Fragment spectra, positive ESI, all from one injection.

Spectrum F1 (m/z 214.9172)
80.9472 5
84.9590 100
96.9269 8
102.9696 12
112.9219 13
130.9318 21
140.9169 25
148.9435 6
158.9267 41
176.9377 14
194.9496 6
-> Reads as inorganic or metal-containing ion. Retention 12 s.

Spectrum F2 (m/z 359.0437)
126.9734 6
132.0026 29
134.0171 6
146.0178 14
160.0345 7 C4H6N3O4+ (loss of C6H2N5NaO2)
175.0432 8
189.0607 7
199.9899 40 C3H3N3NaO6+ (loss of C7H5N5)
204.0243 25
226.0048 9 C5H5N3NaO6+ (loss of C5H3N5)
241.0175 5
243.0319 9
255.0325 30
257.0475 19
269.0479 100 C8H6N8NaO2+ (loss of C2H2O4)
270.0510 9
271.0620 7
283.0276 6
287.0584 5 C8H8N8NaO3+ (loss of C2O3)
301.0388 42 C8H6N8NaO4+ (loss of C2H2O2)
302.0407 5
315.0529 8 C9H8N8NaO4+ (loss of CO2)
359.0430 68 C10H8N8NaO6+ precursor
-> Tentatively Uric acid, O=c1[nH]c(=O)c2[nH]c(O)nc2[nH]1 (C5H4N4O3, [2M+Na]+). This ion alone may not settle the call. Retention 14 s.

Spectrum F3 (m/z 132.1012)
69.0697 11 C5H9+ (loss of CH5NO2)
86.0956 100 C5H12N+ (loss of CH2O2)
87.0987 10
110.9738 4
-> [M+H]+ of C6H13NO2; a weak lead is Leucine, CC(C)CC(N)C(=O)O or something close to it. Likely class: Carboxylic acids and derivatives. Retention 21 s.
Chance of each structure for C6H13NO2 [M+H]+: Leucine, CC(C)CC(N)C(=O)O, p=0.56 | Isoleucine, CCC(C)C(N)C(=O)O, p=0.08 | not listed, p=0.36

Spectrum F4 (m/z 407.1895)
80.9467 6
349.1858 23 C16H29O8+ (loss of H3NaO2)
407.1883 100 C16H32NaO10+ precursor
-> Best ion formula, uncertain: C16H32NaO10+. A better scan would help confirm this. Retention 206 s.

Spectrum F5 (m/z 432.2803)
89.0591 50 C4H9O2+
133.0847 100 C6H13O3+
202.1065 23 C9H16NO4+
214.9252 30
255.0649 54
260.8874 27
-> Best ion formula, uncertain: C18H42NO10+. Retention 213 s.

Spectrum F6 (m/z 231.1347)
79.0538 4 C6H7+ (loss of C5H8N6)
84.9588 4
103.0537 7
105.0694 100
106.0725 4
127.0724 12
139.0713 12
231.1355 11 C11H15N6+ precursor
-> C11H15N6+; most likely C11H14N6 as [M+H]+. No structure assigned. Likely class: Benzene and substituted derivatives. Retention 217 s.
Chance of each structure for C11H14N6 [M+H]+: 2-N-[(2-methylphenyl)methyl]-1,3,5-triazine-2,4,6-triamine, Cc1ccccc1CNc1nc(N)nc(N)n1, p=0.50 | 2-N-[(4-methylphenyl)methyl]-1,3,5-triazine-2,4,6-triamine, Cc1ccc(CNc2nc(N)nc(N)n2)cc1, p=0.04 | not listed, p=0.46

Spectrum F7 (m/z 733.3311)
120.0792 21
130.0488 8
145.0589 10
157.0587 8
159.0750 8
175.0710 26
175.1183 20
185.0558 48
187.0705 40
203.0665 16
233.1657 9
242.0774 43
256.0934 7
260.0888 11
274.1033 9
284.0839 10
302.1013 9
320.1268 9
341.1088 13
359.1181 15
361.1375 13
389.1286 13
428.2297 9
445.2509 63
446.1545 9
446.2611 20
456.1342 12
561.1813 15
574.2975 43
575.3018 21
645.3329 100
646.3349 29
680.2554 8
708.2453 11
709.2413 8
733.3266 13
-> Small ions: 159.0750 C6H11N2O3+, 145.0589 C5H9N2O3+, 130.0488 C5H8NO3+, 120.0792 C8H10N+. Possible markers: 120.0792 (phenylalanine immonium). No confident formula. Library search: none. Retention 225 s.

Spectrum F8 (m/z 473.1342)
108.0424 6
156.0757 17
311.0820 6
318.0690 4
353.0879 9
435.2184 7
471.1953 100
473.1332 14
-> C18H25N4O9S+; most likely C18H24N4O9S as [M+H]+. No structure assigned. Much of the strong signal is not assigned to this ion. Retention 226 s.

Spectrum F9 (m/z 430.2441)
99.0434 7 C5H7O2+
102.0897 7
115.0386 19 C5H7O3+
123.1165 16 C9H15+
159.0650 40 C7H11O4+
176.0910 5 C7H14NO4+
216.1224 100 C10H18NO4+
217.1252 15
242.1378 6 C12H20NO4+ (loss of C9H16O4)
430.2430 10 C21H36NO8+ precursor
-> [M+H]+ of C21H35NO8, probably COC(=O)CCC(=O)OCCN1C(C)(C)CC(OC(=O)CCC(=O)OC)CC1(C)C. Likely class: Carboxylic acids and derivatives. Retention 238 s.
Chance of each structure for C21H35NO8 [M+H]+: COC(=O)CCC(=O)OCCN1C(C)(C)CC(OC(=O)CCC(=O)OC)CC1(C)C, p=0.78 | not listed, p=0.22

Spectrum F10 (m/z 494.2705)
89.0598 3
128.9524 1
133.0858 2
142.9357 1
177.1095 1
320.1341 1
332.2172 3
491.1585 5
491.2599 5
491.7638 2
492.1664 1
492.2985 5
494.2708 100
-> Neutral losses: C6H10O5 to 332.2172. Small ions: 133.0858 C6H13O3+, 89.0598 C4H9O2+. Possible markers: 133.0858 (polyethylene glycol unit), 89.0598 (polyethylene glycol unit). No confident formula. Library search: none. Retention 264 s.

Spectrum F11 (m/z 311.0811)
92.0488 20 C6H6N+
108.0436 41 C6H6NO+
154.0605 10 C6H8N3O2+ (loss of C6H7NO2S)
155.0681 7
156.0107 36 C6H6NO2S+ (loss of C6H9N3O2)
156.0761 100 C6H10N3O2+ (loss of C6H5NO2S)
157.0791 7
173.0576 10
218.0229 9 C6H8N3O4S+ (loss of C6H7N)
230.0795 5
245.1033 11 C12H13N4O2+ (loss of H2O2S)
311.0808 15 C12H15N4O4S+ precursor
-> [M+H]+ of C12H14N4O4S, probably Sulfadimethoxine, COc1cc(NS(=O)(=O)c2ccc(N)cc2)nc(OC)n1. Likely class: Benzene and substituted derivatives. Retention 266 s.
Chance of each structure for C12H14N4O4S [M+H]+: Sulfadimethoxine, COc1cc(NS(=O)(=O)c2ccc(N)cc2)nc(OC)n1, p=0.79 | sulphamoprine, COc1cc(OC)nc(NS(=O)(=O)c2ccc(N)cc2)n1, p=0.09 | Sulfadoxine, COc1ncnc(NS(=O)(=O)c2ccc(N)cc2)c1OC, p=0.05 | not listed, p=0.07

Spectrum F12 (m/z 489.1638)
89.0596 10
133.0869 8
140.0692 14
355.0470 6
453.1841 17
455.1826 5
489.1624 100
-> Best ion formula, uncertain: C24H31ClNaO7+. A better scan would help confirm this. Retention 267 s.

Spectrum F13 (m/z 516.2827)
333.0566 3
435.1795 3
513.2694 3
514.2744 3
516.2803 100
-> Best ion formula, uncertain: C22H46NO10S+. A better scan would help confirm this. Retention 268 s.

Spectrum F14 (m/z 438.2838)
140.0676 7
246.2218 7
254.9374 5
274.2166 86 C18H28NO+ (loss of C6H12O5)
275.2233 8
292.2304 18
293.2313 6
323.1463 8 C17H23O6+ (loss of C7H17N)
438.2847 100 C24H40NO6+ precursor
-> Best ion formula, uncertain: C24H40NO6+. Retention 279 s.

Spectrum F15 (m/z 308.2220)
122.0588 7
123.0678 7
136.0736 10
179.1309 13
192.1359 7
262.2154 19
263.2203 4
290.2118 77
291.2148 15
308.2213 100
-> The ion is C18H30NO3+. A better scan would help confirm this. Retention 286 s.

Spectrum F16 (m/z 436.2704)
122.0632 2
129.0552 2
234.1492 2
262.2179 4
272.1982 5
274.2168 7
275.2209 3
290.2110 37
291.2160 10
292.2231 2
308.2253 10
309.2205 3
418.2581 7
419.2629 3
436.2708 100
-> Neutral losses: H2O to 418.2581, C6H10O4 to 290.2110, C6H10O5 to 274.2168. Ranked ion formulas (unconfirmed): C21H42NO6S+, score 0.10. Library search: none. Retention 292 s.

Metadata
Source: Homo sapiens
MS platform: maXis
Preparation in this study: Plasma extracts analysed by reversed-phase C18 LC-MS/MS on a maXis QTOF in positive mode.
Sample: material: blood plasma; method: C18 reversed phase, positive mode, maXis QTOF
Project: ONR - Human-Plasma - QTOF
